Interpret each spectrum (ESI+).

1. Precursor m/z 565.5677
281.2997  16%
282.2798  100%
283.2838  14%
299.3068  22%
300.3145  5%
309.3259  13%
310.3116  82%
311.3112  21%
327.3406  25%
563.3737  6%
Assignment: [M+H]+ of C36H72N2O2; a weak lead is N-[2-(hexadecanoylamino)ethyl]octadecanamide, CCCCCCCCCCCCCCCCCC(=O)NCCNC(=O)CCCCCCCCCCCCCCC or something close to it. tR 10.1 min.
Candidates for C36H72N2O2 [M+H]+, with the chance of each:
- 43% N-[2-(hexadecanoylamino)ethyl]octadecanamide, CCCCCCCCCCCCCCCCCC(=O)NCCNC(=O)CCCCCCCCCCCCCCC
- 57% none of these

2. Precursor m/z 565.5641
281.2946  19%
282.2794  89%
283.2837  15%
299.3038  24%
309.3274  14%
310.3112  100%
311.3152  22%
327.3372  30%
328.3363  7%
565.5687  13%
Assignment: [M+H]+ of C36H72N2O2; a weak lead is N-[2-(hexadecanoylamino)ethyl]octadecanamide, CCCCCCCCCCCCCCCCCC(=O)NCCNC(=O)CCCCCCCCCCCCCCC or something close to it. tR 10.1 min.
Candidates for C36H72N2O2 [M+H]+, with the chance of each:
- 43% N-[2-(hexadecanoylamino)ethyl]octadecanamide, CCCCCCCCCCCCCCCCCC(=O)NCCNC(=O)CCCCCCCCCCCCCCC
- 57% none of these

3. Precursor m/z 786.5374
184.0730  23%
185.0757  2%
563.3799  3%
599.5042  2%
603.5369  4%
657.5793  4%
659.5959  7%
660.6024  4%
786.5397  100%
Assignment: Tentative composition C44H78NNaO7P+. Another ion of the same compound would help confirm this. tR 10.2 min.

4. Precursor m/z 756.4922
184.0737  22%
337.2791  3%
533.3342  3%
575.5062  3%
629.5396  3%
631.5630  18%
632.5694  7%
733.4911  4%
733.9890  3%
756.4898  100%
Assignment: No formula scored well. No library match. tR 10.3 min.

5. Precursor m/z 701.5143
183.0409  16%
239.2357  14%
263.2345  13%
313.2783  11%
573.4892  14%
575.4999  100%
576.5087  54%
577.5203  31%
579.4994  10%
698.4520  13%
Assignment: [M+H]+ of C39H73O8P; a weak lead is CCCCCC=CCC=CCCCCCCCC(=O)OCC(COP(=O)(O)OCC)OC(=O)CCCCCCCCCCCCCCC or something close to it. tR 10.8 min.
Candidates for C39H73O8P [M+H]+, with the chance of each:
- 30% 1-palmitoyl-2-linoleoyl-glycero-3-phosphoethanol, CCCCCC=CCC=CCCCCCCCC(=O)OC(COC(=O)CCCCCCCCCCCCCCC)COP(=O)(O)OCC
- 14% CCCCCC=CCC=CCCCCCCCC(=O)OCC(COP(=O)(O)OCC)OC(=O)CCCCCCCCCCCCCCC
- 56% none of these

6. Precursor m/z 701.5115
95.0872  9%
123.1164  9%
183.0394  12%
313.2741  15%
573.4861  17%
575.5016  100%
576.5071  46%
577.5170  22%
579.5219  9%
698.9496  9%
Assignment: [M+H]+ of C39H73O8P; a weak lead is CCCCCC=CCC=CCCCCCCCC(=O)OCC(COP(=O)(O)OCC)OC(=O)CCCCCCCCCCCCCCC or something close to it. tR 10.8 min.
Candidates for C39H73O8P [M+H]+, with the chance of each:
- 30% 1-palmitoyl-2-linoleoyl-glycero-3-phosphoethanol, CCCCCC=CCC=CCCCCCCCC(=O)OC(COC(=O)CCCCCCCCCCCCCCC)COP(=O)(O)OCC
- 14% CCCCCC=CCC=CCCCCCCCC(=O)OCC(COP(=O)(O)OCC)OC(=O)CCCCCCCCCCCCCCC
- 56% none of these

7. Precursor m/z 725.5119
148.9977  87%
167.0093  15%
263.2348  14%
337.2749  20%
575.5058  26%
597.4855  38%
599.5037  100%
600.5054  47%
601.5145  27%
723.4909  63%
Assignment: Likely formula C41H73O8P ([M+H]+, ion C41H74O8P+). tR 10.8 min.
Candidates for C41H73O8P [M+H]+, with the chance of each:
- 30% CCCCCC=CCC=CCCCCCCCC(=O)OCC(COP(=O)(O)OCC)OC(=O)CCCCCCCC=CCC=CCCCCC
- 7% CCC=CCC=CCC=CCCCCCCCCCC(=O)OC(COC(=O)CCCCCCCC=CCCCCCC)COP(=O)(O)OCC
- 3% CCCCC=CCC=CCCCCCCCC(=O)OCC(COP(=O)(O)OCC)OC(=O)CCCCCCCC=CCC=CCCCCCC
- 60% none of these

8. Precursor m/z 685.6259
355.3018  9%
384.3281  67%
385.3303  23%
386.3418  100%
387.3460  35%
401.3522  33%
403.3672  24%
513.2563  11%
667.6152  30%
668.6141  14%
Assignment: Losses from the precursor: H2O to 667.6152. Tentative composition C44H81N2O3+. tR 11.1 min.
Candidates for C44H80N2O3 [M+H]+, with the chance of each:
- 26% CCCCCCCCCCCCCCCCCC(=O)NCc1cccc(CNC(=O)CCCCCCCCCCC(O)CCCCCC)c1
- 74% none of these

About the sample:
Acquired on: maXis
Preparation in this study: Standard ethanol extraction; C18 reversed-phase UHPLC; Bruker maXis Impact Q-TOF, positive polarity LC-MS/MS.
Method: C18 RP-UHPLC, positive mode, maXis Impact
Extract: ethanol
Run type: standard
Material: standard mix
Study: GFOP - Food - Plate12 fruit vegetable
Repository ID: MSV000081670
